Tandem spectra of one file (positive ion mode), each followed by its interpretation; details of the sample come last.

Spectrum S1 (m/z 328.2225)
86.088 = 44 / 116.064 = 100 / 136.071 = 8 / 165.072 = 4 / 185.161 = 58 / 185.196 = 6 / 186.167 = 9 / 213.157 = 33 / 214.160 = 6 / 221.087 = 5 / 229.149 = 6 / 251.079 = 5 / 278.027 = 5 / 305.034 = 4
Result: Composition C16H30N3O4+; not identified further. A better scan would help confirm this. Some main peaks are unassigned, so the spectrum may be mixed. tR 116 s.

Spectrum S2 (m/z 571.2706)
155.115 = 6 / 185.051 = 24 / 187.105 = 100 / 188.107 = 12 / 240.096 = 12 C10H14N3O4+ / 258.105 = 11 C5H16N5O7+ / 268.091 = 28 / 286.097 = 26 / 331.159 = 6 / 339.168 = 10 C17H25NO6+• / 355.160 = 6 / 367.158 = 19 / 385.171 = 19 C16H25N4O7+ / 386.180 = 9 C18H28NO8+
Result: Likely formula C24H38N6O10 ([M+H]+, ion C24H39N6O10+). (p = 0.77). tR 115 s.

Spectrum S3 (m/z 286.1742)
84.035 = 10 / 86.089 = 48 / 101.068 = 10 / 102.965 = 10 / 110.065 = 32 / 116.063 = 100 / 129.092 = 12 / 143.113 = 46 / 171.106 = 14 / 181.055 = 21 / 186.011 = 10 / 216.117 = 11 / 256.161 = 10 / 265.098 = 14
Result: Ion formula probably C13H24N3O4+. A better scan would help confirm this. Some main peaks are unassigned, so the spectrum may be mixed. tR 119 s.

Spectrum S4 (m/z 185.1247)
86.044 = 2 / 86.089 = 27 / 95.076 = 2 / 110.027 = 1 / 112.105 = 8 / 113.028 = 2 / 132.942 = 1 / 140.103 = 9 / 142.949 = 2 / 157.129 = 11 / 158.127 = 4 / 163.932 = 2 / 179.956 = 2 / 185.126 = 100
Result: Losses from the precursor: CO to 157.129, CH3NO to 140.103. tR 117 s.

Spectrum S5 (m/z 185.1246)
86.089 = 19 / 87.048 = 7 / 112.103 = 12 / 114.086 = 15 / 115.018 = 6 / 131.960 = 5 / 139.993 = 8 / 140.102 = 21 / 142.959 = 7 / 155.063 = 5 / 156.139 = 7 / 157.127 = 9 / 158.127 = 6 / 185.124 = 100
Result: Losses from the precursor: CH3NO to 140.102. tR 119 s.

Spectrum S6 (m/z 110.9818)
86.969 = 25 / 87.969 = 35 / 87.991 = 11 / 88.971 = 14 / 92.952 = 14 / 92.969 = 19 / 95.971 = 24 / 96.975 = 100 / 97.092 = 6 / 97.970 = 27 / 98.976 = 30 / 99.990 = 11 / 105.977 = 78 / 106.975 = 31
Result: Reads as inorganic or metal-containing ion. (p = 0.80). tR 345 s.

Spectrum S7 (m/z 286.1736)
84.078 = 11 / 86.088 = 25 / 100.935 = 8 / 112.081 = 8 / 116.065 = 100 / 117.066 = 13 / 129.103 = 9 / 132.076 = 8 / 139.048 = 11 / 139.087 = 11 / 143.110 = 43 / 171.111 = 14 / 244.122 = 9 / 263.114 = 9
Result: Ion formula probably C13H24N3O4+. A better scan would help confirm this. Some main peaks are unassigned, so the spectrum may be mixed. tR 117 s.

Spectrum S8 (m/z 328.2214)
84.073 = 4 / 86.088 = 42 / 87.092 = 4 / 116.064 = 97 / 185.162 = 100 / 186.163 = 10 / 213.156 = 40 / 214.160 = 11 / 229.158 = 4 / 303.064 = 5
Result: Composition C16H30N3O4+; not identified further. A better scan would help confirm this. Some main peaks are unassigned, so the spectrum may be mixed. tR 118 s.

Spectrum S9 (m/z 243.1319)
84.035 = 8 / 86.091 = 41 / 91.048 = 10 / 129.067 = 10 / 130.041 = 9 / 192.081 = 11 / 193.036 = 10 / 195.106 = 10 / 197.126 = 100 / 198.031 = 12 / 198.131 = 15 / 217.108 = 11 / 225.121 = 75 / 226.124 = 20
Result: Composition C11H19N2O4+; not identified further. A better scan would help confirm this. tR 114 s.

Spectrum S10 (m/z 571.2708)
130.046 = 4 / 185.052 = 5 / 187.104 = 100 / 201.118 = 10 / 229.115 = 5 C5H17N4O6+ / 262.102 = 4 C9H16N3O6+ / 268.089 = 5 / 286.098 = 18 / 286.182 = 5 / 357.179 = 6 / 358.177 = 5 / 367.163 = 23 / 368.161 = 6 / 385.172 = 16
Result: Likely formula C24H38N6O10 ([M+H]+, ion C24H39N6O10+). A better scan would help confirm this. (p = 0.78). tR 115 s.

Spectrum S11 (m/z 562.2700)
86.088 = 61 / 173.124 = 63 / 197.126 = 30 C8H15N5O+• / 201.124 = 16 C9H17N2O3+ / 202.124 = 17 / 215.131 = 22 C14H17NO+• / 231.063 = 20 / 249.071 = 16 C8H13N2O7+ / 296.194 = 59 C15H26N3O3+ / 297.192 = 19 / 314.193 = 16 / 348.138 = 86 C13H22N3O8+ / 449.195 = 19 / 562.269 = 100 C23H40N5O11+ (precursor)
Result: Likely formula C23H39N5O11 ([M+H]+, ion C23H40N5O11+). Likely class: Carboxylic acids and derivatives. A better scan would help confirm this. (p = 0.91). tR 114 s.

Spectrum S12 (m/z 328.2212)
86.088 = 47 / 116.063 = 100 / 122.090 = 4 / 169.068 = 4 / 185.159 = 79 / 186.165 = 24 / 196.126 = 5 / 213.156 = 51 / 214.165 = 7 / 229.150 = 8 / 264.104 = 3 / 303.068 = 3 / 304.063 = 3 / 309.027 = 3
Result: Composition C16H30N3O4+; not identified further. A better scan would help confirm this. Some main peaks are unassigned, so the spectrum may be mixed. tR 117 s.

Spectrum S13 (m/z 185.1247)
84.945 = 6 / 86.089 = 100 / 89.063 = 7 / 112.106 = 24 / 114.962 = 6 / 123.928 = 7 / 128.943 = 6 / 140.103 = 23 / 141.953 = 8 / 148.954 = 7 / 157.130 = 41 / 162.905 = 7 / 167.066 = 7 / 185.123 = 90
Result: Losses from the precursor: CO to 157.130, CH3NO to 140.103. tR 116 s.

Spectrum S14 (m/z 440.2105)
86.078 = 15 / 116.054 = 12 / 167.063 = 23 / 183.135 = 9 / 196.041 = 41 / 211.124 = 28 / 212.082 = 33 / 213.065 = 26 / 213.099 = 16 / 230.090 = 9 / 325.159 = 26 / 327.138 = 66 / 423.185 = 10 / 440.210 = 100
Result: Losses from the precursor: NH3 to 423.185. tR 127 s.

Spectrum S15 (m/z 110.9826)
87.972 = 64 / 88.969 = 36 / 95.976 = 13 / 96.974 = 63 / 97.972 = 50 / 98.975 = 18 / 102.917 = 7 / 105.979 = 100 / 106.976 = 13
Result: Reads as inorganic or metal-containing ion. (p = 0.80). tR 347 s.

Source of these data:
Study organism: Homo sapiens
Instrument: maXis
Method: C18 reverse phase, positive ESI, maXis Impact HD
Strain: Actinomyces gerencseriae F0344
Extract: SPE, 100% methanol elution
Material: culture supernatant
Medium: tryptic soy broth
Setting: aerobic
Study: HMP cultures full set
Keywords: bacteria, cultures, gut
Repository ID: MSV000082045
